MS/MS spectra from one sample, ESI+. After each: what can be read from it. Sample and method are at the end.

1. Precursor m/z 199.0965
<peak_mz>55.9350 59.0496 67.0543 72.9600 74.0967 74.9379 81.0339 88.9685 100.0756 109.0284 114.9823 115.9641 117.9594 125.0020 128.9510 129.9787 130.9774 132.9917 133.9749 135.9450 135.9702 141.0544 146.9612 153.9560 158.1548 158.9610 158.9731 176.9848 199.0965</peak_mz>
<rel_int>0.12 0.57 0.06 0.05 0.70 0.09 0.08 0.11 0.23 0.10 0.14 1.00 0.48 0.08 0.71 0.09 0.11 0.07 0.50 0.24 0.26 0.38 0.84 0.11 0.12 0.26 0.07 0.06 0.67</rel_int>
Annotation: Tentative composition C10H15O4+. This spectrum alone may not be enough to confirm it. Much of the strong signal is not assigned to this ion. Observed at 7.2 min.

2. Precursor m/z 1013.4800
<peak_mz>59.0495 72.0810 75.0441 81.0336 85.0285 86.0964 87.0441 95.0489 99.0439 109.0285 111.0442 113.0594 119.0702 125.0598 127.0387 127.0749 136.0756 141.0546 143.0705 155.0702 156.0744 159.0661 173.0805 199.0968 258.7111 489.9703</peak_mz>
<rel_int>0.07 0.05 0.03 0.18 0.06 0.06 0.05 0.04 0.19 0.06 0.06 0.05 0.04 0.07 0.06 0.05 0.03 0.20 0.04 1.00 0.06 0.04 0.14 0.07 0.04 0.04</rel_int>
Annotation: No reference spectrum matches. No confident formula. Fragments with one fitting formula: 155.0702 C8H11O3+, 141.0546 C7H9O3+, 125.0598 C7H9O2+, 111.0442 C6H7O2+, 109.0285 C6H5O2+, 99.0439 C5H7O2+, 86.0964 C5H12N+, 85.0285 C4H5O2+, 81.0336 C5H5O+, 59.0495 C3H7O+. Observed at 5.5 min.

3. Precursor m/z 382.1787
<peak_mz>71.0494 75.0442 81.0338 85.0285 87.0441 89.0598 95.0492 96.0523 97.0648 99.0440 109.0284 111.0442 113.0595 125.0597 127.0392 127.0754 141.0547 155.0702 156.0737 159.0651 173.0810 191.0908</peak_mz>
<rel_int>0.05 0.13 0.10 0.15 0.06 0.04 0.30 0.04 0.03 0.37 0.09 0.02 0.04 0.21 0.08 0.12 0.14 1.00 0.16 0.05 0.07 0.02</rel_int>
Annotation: The ion is C16H29O10+. What was isolated is the M+1 isotope of that ion. Observed at 6.0 min.

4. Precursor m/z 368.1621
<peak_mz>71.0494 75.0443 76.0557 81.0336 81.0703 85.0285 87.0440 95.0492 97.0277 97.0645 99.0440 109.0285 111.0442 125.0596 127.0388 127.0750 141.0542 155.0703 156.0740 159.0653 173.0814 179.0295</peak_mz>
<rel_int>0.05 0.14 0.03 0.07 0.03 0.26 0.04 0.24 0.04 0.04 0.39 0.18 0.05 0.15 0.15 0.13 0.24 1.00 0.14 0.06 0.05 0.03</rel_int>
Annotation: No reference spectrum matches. Tentative formulas, best first: C18H27NO5P+ (95% of fragment height). Fragments with one fitting formula: 159.0653 C7H11O4+, 155.0703 C8H11O3+, 127.0388 C6H7O3+, 125.0596 C7H9O2+, 109.0285 C6H5O2+, 99.0440 C5H7O2+, 95.0492 C6H7O+, 85.0285 C4H5O2+, 81.0336 C5H5O+, 75.0443 C3H7O2+, 71.0494 C4H7O+. Observed at 5.9 min.

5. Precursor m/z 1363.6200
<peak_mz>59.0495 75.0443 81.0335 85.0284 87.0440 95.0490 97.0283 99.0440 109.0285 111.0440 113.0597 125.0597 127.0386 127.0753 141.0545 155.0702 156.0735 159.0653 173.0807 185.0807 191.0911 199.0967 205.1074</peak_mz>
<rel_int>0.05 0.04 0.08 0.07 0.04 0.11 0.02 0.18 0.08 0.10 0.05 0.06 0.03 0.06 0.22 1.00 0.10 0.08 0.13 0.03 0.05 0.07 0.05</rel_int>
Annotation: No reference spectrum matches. No confident formula. Fragments with one fitting formula: 155.0702 C8H11O3+, 141.0545 C7H9O3+, 127.0753 C7H11O2+, 125.0597 C7H9O2+, 113.0597 C6H9O2+, 111.0440 C6H7O2+, 109.0285 C6H5O2+, 99.0440 C5H7O2+, 95.0490 C6H7O+, 85.0284 C4H5O2+, 81.0335 C5H5O+. Observed at 5.4 min.

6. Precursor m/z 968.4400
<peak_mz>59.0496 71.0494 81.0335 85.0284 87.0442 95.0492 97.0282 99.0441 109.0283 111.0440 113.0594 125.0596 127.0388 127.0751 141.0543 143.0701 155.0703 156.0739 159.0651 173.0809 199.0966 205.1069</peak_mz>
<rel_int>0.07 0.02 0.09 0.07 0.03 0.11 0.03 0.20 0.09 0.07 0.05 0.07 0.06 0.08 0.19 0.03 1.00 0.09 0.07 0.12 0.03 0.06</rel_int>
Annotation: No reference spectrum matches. No confident formula. Fragments with one fitting formula: 155.0703 C8H11O3+, 127.0388 C6H7O3+, 125.0596 C7H9O2+, 111.0440 C6H7O2+, 109.0283 C6H5O2+, 99.0441 C5H7O2+, 95.0492 C6H7O+, 85.0284 C4H5O2+, 81.0335 C5H5O+, 59.0496 C3H7O+. Observed at 5.4 min.

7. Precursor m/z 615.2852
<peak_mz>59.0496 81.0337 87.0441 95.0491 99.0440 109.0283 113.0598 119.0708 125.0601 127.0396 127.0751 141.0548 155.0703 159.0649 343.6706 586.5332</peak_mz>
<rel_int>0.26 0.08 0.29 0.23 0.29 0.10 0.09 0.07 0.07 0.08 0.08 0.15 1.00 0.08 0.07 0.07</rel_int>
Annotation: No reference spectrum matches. Tentative formulas, best first: C26H47O16+ (91% of fragment height). If right, neutral C26H46O16, [M+H]+. Assuming C26H47O16+: fragments: 159.0649 C7H11O4+, 155.0703 C8H11O3+, 141.0548 C7H9O3+, 127.0751 C7H11O2+, 127.0396 C6H7O3+, 125.0601 C7H9O2+, 119.0708 C5H11O3+, 113.0598 C6H9O2+, 109.0283 C6H5O2+, 99.0440 C5H7O2+, 95.0491 C6H7O+, 87.0441 C4H7O2+, 81.0337 C5H5O+, 59.0496 C3H7O+. Observed at 6.3 min.

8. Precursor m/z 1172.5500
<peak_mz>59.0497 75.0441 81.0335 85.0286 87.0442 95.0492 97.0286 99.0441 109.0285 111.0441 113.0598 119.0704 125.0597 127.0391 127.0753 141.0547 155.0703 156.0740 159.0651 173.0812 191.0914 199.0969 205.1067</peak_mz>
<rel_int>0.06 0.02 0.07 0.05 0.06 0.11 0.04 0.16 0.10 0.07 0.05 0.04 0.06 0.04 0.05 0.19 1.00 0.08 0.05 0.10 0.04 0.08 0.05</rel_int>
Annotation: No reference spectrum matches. No confident formula. Fragments with one fitting formula: 155.0703 C8H11O3+, 141.0547 C7H9O3+, 125.0597 C7H9O2+, 113.0598 C6H9O2+, 111.0441 C6H7O2+, 109.0285 C6H5O2+, 99.0441 C5H7O2+, 95.0492 C6H7O+, 87.0442 C4H7O2+, 85.0286 C4H5O2+, 81.0335 C5H5O+, 59.0497 C3H7O+. Observed at 5.6 min.

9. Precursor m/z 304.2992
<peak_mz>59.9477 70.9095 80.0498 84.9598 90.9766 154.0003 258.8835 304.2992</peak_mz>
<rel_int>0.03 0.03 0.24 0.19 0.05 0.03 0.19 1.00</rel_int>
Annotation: Tentative composition C21H38N+. A better scan would help confirm this. Observed at 6.8 min.

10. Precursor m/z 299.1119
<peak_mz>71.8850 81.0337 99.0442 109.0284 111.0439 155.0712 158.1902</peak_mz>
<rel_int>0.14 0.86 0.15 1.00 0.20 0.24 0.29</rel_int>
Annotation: Tentative composition C14H19O7+. Observed at 6.3 min.
Candidates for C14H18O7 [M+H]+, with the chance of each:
  CC=C(C)C(=O)OC1C=CC(=O)OC1COC(=O)C(C)O 0.20
  CCC(C)C(=O)OC1C2OC(=O)C3C2OC1C3C(=O)OC 0.08
  CCC(=O)OC1C(=O)C=CC(OC(C)=O)C1OC(=O)CC 0.07
  none of these 0.65
Peak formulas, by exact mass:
  155.0712 = C8H11O3+
  111.0439 = C6H7O2+
  109.0284 = C6H5O2+
  99.0442 = C5H7O2+
  81.0337 = C5H5O+

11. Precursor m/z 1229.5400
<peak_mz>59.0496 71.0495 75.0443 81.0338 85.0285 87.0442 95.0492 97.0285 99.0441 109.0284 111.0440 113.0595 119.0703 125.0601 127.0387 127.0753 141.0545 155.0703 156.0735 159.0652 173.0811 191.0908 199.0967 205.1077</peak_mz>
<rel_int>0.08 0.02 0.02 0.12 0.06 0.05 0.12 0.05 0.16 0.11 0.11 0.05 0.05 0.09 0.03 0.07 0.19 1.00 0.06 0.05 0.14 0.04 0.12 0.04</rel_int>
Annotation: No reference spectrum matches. No confident formula. Fragments with one fitting formula: 155.0703 C8H11O3+, 141.0545 C7H9O3+, 127.0753 C7H11O2+, 125.0601 C7H9O2+, 119.0703 C5H11O3+, 113.0595 C6H9O2+, 111.0440 C6H7O2+, 109.0284 C6H5O2+, 99.0441 C5H7O2+, 95.0492 C6H7O+, 85.0285 C4H5O2+, 81.0338 C5H5O+, 59.0496 C3H7O+. Observed at 5.4 min.

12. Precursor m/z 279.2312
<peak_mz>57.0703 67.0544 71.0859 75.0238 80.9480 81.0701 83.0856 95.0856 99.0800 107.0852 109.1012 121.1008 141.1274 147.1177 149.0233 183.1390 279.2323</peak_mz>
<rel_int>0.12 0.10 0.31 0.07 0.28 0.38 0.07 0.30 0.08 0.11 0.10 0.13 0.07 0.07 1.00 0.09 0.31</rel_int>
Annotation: The ion is C18H31O2+. Likely class: Fatty Acyls. Observed at 6.7 min.
Peak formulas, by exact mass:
  279.2323 = precursor
  147.1177 = C11H15+
  141.1274 = C9H17O+
  121.1008 = C9H13+
  109.1012 = C8H13+
  107.0852 = C8H11+
  99.0800 = C6H11O+
  95.0856 = C7H11+
  83.0856 = C6H11+
  81.0701 = C6H9+
  71.0859 = C5H11+
  67.0544 = C5H7+
  57.0703 = C4H9+

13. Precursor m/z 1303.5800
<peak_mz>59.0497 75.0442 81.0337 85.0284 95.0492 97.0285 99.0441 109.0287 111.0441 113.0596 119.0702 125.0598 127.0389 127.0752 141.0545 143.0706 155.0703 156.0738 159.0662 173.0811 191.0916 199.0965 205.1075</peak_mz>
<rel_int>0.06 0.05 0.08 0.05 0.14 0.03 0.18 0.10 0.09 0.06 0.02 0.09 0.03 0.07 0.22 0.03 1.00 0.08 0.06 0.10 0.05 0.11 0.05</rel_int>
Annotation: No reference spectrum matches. No confident formula. Fragments with one fitting formula: 155.0703 C8H11O3+, 141.0545 C7H9O3+, 127.0752 C7H11O2+, 125.0598 C7H9O2+, 113.0596 C6H9O2+, 111.0441 C6H7O2+, 109.0287 C6H5O2+, 99.0441 C5H7O2+, 95.0492 C6H7O+, 81.0337 C5H5O+, 59.0497 C3H7O+. Observed at 5.6 min.

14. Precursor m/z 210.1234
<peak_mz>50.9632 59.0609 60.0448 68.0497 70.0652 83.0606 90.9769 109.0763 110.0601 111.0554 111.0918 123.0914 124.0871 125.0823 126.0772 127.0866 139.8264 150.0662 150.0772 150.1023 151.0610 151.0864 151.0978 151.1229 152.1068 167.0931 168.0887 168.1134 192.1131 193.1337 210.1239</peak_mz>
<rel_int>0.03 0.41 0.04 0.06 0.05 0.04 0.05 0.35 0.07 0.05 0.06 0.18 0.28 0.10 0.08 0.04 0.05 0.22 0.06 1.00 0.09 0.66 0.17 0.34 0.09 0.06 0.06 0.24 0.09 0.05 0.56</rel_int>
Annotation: C10H16N3O2+; most likely C10H15N3O2 as [M+H]+. No structure assigned. Observed at 11.8 min.
Peak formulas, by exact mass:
  210.1239 = precursor
  192.1131 = C10H14N3O+
  168.1134 = C8H14N3O+
  152.1068 = C9H14NO+
  151.1229 = C9H15N2+
  151.0864 = C8H11N2O+
  150.1023 = C8H12N3+
  150.0662 = C7H8N3O+
  127.0866 = C6H11N2O+
  124.0871 = C6H10N3+
  123.0914 = C7H11N2+
  111.0918 = C6H11N2+
  111.0554 = C5H7N2O+
  110.0601 = C6H8NO+
  109.0763 = C6H9N2+
  83.0606 = C4H7N2+
  70.0652 = C4H8N+
  68.0497 = C4H6N+
  59.0609 = C2H7N2+

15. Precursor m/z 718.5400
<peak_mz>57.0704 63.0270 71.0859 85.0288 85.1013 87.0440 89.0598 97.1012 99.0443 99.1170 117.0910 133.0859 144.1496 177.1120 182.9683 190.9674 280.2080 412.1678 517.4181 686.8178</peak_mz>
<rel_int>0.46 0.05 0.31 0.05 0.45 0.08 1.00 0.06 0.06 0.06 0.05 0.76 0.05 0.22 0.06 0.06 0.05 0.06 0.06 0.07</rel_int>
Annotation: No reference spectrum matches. No confident formula. Fragments with one fitting formula: 144.1496 C7H18N3+, 133.0859 C6H13O3+, 117.0910 C6H13O2+, 99.1170 C7H15+, 99.0443 C5H7O2+, 97.1012 C7H13+, 89.0598 C4H9O2+, 87.0440 C4H7O2+, 85.1013 C6H13+, 85.0288 C4H5O2+, 71.0859 C5H11+, 57.0704 C4H9+. Observed at 6.2 min.

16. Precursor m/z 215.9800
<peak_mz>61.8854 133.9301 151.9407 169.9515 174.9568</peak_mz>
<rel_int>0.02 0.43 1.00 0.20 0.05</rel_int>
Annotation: Reads as inorganic or metal-containing ion. Observed at 8.0 min.

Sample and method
Organism: Homo sapiens
MS platform: Q Exactive
Preparation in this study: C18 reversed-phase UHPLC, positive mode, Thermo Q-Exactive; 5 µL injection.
Time: 12:00
Method: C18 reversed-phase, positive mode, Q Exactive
Data set: SEED - - part 1 Jan 2018
